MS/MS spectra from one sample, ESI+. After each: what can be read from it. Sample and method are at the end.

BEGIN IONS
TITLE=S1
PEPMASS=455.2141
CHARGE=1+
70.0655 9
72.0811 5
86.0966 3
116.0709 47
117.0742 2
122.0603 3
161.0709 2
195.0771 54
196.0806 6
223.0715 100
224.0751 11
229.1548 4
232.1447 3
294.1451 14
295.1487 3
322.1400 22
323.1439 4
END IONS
Tentative composition C20H31N4O8+. The call may need more than this one scan. Confidence 0.53. Eluted at 65 s.

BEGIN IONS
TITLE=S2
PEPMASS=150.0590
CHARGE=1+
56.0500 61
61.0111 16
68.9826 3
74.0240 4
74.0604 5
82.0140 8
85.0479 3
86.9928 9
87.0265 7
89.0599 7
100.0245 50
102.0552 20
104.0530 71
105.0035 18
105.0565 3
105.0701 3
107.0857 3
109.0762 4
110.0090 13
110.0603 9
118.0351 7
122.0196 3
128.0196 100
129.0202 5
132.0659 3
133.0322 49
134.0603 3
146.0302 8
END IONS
The ion is C5H12NO2S+. Likely class: Carboxylic acids and derivatives. May be an in-source fragment. Confidence 1.00. Eluted at 67 s.

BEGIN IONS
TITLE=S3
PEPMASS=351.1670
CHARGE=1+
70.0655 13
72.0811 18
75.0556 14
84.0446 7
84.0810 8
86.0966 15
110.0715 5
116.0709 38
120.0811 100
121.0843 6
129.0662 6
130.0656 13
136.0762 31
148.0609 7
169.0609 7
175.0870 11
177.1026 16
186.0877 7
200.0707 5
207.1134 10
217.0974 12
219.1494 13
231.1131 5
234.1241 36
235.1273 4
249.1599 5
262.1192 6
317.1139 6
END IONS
Tentatively Asn-Phe-Ala, CC(NC(=O)C(Cc1ccccc1)NC(=O)C(N)CC(N)=O)C(=O)O or a related isomer (C16H22N4O5, [M+H]+). Confidence 0.51. Eluted at 59 s.
Chance of each structure for C16H22N4O5 [M+H]+: Asn-Phe-Ala, CC(NC(=O)C(Cc1ccccc1)NC(=O)C(N)CC(N)=O)C(=O)O: 0.12; other: 0.88

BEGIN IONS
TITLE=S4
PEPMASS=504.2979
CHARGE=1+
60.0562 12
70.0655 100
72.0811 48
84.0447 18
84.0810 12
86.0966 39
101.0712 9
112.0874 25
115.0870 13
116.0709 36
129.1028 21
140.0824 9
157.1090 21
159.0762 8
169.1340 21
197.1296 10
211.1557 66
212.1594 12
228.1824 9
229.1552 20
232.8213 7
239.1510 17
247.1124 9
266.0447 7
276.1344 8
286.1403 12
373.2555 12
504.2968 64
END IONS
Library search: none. No confident formula. Fragments with one fitting formula: 86.0966 C5H12N+, 72.0811 C4H10N+, 70.0655 C4H8N+. Often a marker: 86.0966 (leucine or isoleucine immonium), 70.0655 (proline immonium); isomers are possible. Eluted at 68 s.

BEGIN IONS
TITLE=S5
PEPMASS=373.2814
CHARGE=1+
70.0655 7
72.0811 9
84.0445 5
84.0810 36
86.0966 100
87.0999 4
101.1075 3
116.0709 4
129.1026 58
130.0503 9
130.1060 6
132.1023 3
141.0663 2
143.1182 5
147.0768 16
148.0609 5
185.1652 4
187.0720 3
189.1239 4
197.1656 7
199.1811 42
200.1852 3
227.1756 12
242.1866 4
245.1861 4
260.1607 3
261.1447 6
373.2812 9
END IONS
Tentatively Leu-Lys-Leu, CC(C)CC(N)C(=O)NC(CCCCN)C(=O)NC(CC(C)C)C(=O)O or a related isomer (C18H36N4O4, [M+H]+). Confidence 0.51. Eluted at 69 s.

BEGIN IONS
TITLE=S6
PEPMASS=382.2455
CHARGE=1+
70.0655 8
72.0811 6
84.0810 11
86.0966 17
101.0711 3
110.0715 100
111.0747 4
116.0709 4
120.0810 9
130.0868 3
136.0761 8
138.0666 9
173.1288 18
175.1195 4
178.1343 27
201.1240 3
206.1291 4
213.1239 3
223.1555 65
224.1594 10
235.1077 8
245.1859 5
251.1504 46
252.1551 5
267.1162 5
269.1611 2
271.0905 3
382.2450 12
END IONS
Peaks explained: 223.1555 C11H19N4O+, 110.0715 C5H8N3+. Tentatively CCC(C)C(NC(=O)C(NC(=O)C(N)Cc1cnc[nH]1)C(C)CC)C(=O)O or a related isomer (C18H31N5O4, [M+H]+). Likely class: Polypeptides. Confidence 0.52. Eluted at 68 s.
Chance of each structure for C18H31N5O4 [M+H]+: CC(C)CC(NC(=O)C(CC(C)C)NC(=O)C(N)Cc1cnc[nH]1)C(=O)O: 0.16; CCC(C)C(NC(=O)C(CC(C)C)NC(=O)C(N)Cc1cnc[nH]1)C(=O)O: 0.08; CCC(C)C(NC(=O)C(NC(=O)C(N)Cc1cnc[nH]1)C(C)CC)C(=O)O: 0.08; CCC(C)C(NC(=O)C(N)Cc1cnc[nH]1)C(=O)NC(CC(C)C)C(=O)O: 0.06; other: 0.62

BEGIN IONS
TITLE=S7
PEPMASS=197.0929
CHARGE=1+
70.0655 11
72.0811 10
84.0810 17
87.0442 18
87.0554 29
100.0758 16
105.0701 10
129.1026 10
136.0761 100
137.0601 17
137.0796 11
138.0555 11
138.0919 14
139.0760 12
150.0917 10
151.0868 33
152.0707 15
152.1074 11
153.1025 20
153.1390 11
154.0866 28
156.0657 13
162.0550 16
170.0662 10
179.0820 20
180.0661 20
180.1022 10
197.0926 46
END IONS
Tentative composition C9H13N2O3+. A better scan would help confirm this. Confidence 0.56. Eluted at 68 s.

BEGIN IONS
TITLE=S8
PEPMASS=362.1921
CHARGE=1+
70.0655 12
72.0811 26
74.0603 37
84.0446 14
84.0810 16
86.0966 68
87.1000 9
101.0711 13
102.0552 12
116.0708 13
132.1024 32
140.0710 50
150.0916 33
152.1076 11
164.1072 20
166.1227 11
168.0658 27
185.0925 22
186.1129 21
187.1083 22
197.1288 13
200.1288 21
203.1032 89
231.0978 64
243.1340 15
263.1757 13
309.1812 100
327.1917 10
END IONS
Main product ions: 231.0978 C9H15N2O5+, 203.1032 C8H15N2O4+, 86.0966 C5H12N+. Ion C15H28N3O7+, likely [M+H]+ of C15H27N3O7; structure open. Confidence 0.98. Eluted at 62 s.
Chance of each structure for C15H27N3O7 [M+H]+: Thr-Glu-Leu, CC(C)CC(NC(=O)C(CCC(=O)O)NC(=O)C(N)C(C)O)C(=O)O: 0.06; Thr-Glu-Ile, CCC(C)C(NC(=O)C(CCC(=O)O)NC(=O)C(N)C(C)O)C(=O)O: 0.05; other: 0.89

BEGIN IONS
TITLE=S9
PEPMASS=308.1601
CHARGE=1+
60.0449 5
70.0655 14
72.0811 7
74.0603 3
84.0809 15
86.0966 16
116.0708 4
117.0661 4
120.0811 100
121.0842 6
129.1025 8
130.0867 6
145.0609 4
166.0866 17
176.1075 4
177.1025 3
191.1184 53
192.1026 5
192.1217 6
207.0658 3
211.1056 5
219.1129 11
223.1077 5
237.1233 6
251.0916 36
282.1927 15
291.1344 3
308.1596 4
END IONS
Tentatively H-Ala-Phe-Ala-OH, CC(N)C(=O)NC(Cc1ccccc1)C(=O)NC(C)C(=O)O or a related isomer (C15H21N3O4, [M+H]+). Confidence 0.50. Eluted at 63 s.
Chance of each structure for C15H21N3O4 [M+H]+: H-Ala-Phe-Ala-OH, CC(N)C(=O)NC(Cc1ccccc1)C(=O)NC(C)C(=O)O: 0.11; other: 0.89

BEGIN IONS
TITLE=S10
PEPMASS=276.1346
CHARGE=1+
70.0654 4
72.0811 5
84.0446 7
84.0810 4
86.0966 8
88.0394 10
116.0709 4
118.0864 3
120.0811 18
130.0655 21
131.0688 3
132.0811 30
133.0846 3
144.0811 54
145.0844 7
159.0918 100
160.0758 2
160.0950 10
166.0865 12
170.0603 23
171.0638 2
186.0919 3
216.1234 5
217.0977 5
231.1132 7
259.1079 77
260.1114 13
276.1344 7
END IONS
Assigned ions: 259.1079 C14H15N2O3+, 170.0603 C11H8NO+, 159.0918 C10H11N2+, 144.0811 C10H10N+, 132.0811 C9H10N+, 130.0655 C9H8N+. Likely tryptophylalanine, CC(NC(=O)C(N)Cc1c[nH]c2ccccc12)C(=O)O or a close isomer (C14H17N3O3, [M+H]+). Likely class: Carboxylic acids and derivatives. Confidence 0.74. Eluted at 67 s.
Chance of each structure for C14H17N3O3 [M+H]+: tryptophylalanine, CC(NC(=O)C(N)Cc1c[nH]c2ccccc12)C(=O)O: 0.74; other: 0.26

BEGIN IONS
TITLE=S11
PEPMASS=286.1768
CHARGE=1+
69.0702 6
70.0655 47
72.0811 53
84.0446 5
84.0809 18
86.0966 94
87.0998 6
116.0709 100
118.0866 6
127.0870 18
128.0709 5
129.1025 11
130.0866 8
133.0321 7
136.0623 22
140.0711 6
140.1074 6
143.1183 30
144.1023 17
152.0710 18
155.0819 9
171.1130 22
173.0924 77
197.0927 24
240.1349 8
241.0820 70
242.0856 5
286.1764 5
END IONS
Tentative composition C13H24N3O4+. This ion alone may not settle the call. Confidence 0.53. Eluted at 69 s.

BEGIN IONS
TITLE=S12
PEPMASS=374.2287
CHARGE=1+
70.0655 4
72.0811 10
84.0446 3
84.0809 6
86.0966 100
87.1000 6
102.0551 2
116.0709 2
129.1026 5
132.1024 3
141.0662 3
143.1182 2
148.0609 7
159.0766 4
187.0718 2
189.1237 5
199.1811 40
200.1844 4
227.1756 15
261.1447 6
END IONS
Peaks explained: 227.1756 C12H23N2O2+, 199.1811 C11H23N2O+, 86.0966 C5H12N+, 72.0811 C4H10N+. Tentatively Ile-Ile-Glu, CCC(C)C(N)C(=O)NC(C(=O)NC(CCC(=O)O)C(=O)O)C(C)CC or a related isomer (C17H31N3O6, [M+H]+). Confidence 0.51. Eluted at 66 s.
Chance of each structure for C17H31N3O6 [M+H]+: Ile-Ile-Glu, CCC(C)C(N)C(=O)NC(C(=O)NC(CCC(=O)O)C(=O)O)C(C)CC: 0.16; Leu-Leu-Glu, CC(C)CC(N)C(=O)NC(CC(C)C)C(=O)NC(CCC(=O)O)C(=O)O: 0.10; Ile-Leu-Glu, CCC(C)C(N)C(=O)NC(CC(C)C)C(=O)NC(CCC(=O)O)C(=O)O: 0.07; Leu-Ile-Glu, CCC(C)C(NC(=O)C(N)CC(C)C)C(=O)NC(CCC(=O)O)C(=O)O: 0.05; other: 0.62

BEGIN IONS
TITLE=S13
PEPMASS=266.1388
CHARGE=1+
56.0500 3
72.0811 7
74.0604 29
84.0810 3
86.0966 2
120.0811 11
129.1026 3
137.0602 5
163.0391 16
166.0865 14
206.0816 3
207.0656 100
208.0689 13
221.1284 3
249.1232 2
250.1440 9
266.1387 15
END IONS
Ion C14H20NO4+, likely [M]+ of C14H20NO4; structure open. Confidence 0.84. Eluted at 60 s.
Chance of each structure for C14H20NO4 [M]+: Caffeoylcholine, C[N+](C)(C)CCOC(=O)C=Cc1ccc(O)c(O)c1: 0.31; other: 0.69

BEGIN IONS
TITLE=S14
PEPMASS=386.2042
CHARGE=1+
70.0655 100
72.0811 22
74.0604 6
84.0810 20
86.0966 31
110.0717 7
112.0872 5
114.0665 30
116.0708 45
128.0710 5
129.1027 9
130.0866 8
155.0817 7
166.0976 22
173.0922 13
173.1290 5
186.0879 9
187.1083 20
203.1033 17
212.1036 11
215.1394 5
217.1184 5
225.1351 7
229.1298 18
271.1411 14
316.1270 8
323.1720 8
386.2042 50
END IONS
Fragments: 116.0708 C5H10NO2+, 114.0665 C4H8N3O+, 86.0966 C5H12N+, 70.0655 C4H8N+. Tentative composition C16H28N5O6+. Likely class: Carboxylic acids and derivatives. Confidence 0.70. Eluted at 60 s.

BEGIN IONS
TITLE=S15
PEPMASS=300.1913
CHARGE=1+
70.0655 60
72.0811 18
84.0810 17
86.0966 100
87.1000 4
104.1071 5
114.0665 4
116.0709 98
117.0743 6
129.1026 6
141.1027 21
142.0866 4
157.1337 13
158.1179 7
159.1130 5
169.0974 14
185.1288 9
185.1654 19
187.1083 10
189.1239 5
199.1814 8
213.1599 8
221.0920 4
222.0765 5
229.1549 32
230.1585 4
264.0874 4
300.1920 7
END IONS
Tentatively Ala-Pro-Ile, CCC(C)C(NC(=O)C1CCCN1C(=O)C(C)N)C(=O)O or a related isomer (C14H25N3O4, [M+H]+). Likely class: Carboxylic acids and derivatives. Confidence 0.51. Eluted at 59 s.
Chance of each structure for C14H25N3O4 [M+H]+: Ala-Pro-Ile, CCC(C)C(NC(=O)C1CCCN1C(=O)C(C)N)C(=O)O: 0.10; Ala-Pro-Leu, CC(C)CC(NC(=O)C1CCCN1C(=O)C(C)N)C(=O)O: 0.05; other: 0.85

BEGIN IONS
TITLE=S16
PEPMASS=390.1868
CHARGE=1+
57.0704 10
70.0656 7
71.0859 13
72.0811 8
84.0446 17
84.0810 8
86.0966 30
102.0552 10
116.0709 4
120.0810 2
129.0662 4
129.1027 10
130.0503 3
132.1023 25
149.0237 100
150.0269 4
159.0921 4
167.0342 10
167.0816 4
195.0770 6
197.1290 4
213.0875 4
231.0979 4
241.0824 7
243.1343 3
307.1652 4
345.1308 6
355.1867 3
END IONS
Tentatively Glu-Glu-Ile, CCC(C)C(NC(=O)C(CCC(=O)O)NC(=O)C(N)CCC(=O)O)C(=O)O or a related isomer (C16H27N3O8, [M+H]+). Likely class: Polypeptides. Confidence 0.51. Eluted at 65 s.
Chance of each structure for C16H27N3O8 [M+H]+: Glu-Glu-Leu, CC(C)CC(NC(=O)C(CCC(=O)O)NC(=O)C(N)CCC(=O)O)C(=O)O: 0.30; Glu-Glu-Ile, CCC(C)C(NC(=O)C(CCC(=O)O)NC(=O)C(N)CCC(=O)O)C(=O)O: 0.13; other: 0.57

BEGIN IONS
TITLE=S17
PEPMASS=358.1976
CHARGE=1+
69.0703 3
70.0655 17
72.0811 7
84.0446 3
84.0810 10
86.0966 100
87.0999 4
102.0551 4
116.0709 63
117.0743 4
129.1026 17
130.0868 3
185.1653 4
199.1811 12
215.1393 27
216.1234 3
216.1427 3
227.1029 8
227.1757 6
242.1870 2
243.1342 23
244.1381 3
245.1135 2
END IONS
Main product ions: 243.1342 C11H19N2O4+, 215.1393 C10H19N2O3+, 129.1026 C6H13N2O+, 116.0709 C5H10NO2+, 86.0966 C5H12N+, 70.0655 C4H8N+. Tentatively Ile-Glu-Pro, CCC(C)C(N)C(=O)NC(CCC(=O)O)C(=O)N1CCCC1C(=O)O or a related isomer (C16H27N3O6, [M+H]+). Likely class: Carboxylic acids and derivatives. Confidence 0.52. Eluted at 59 s.
Chance of each structure for C16H27N3O6 [M+H]+: Ile-Glu-Pro, CCC(C)C(N)C(=O)NC(CCC(=O)O)C(=O)N1CCCC1C(=O)O: 0.18; Leu-Glu-Pro, CC(C)CC(N)C(=O)NC(CCC(=O)O)C(=O)N1CCCC1C(=O)O: 0.08; other: 0.74

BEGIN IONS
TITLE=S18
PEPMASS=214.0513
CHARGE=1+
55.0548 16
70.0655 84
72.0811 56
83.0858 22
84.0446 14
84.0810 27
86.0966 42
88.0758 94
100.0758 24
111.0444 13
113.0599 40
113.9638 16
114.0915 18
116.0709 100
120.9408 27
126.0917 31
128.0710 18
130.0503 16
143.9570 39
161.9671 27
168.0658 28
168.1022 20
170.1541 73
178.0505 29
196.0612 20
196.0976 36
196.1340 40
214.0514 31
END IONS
[M+Na]+ of C7H13NO3S, probably N-acetyl-dl-methionine, CSCCC(NC(C)=O)C(=O)O. Likely class: Carboxylic acids and derivatives. This ion alone may not settle the call. Confidence 0.84. Eluted at 66 s.

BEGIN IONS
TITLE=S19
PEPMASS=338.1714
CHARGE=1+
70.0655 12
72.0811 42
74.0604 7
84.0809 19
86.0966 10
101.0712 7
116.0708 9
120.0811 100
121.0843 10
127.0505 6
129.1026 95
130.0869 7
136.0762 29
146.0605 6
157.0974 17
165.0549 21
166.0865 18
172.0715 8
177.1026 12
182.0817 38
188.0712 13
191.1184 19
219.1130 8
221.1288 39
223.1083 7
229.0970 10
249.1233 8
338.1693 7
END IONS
Tentatively Thr-Ala-Phe, CC(NC(=O)C(N)C(C)O)C(=O)NC(Cc1ccccc1)C(=O)O or a related isomer (C16H23N3O5, [M+H]+). Confidence 0.50. Eluted at 61 s.

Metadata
Sample origin: Homo sapiens
Mass spectrometer: Q Exactive
Preparation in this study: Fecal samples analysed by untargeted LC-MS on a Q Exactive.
Material: feces
Clinical group: inflammatory bowel disease
Dataset: IBD Stool Samples Metabolomics
MassIVE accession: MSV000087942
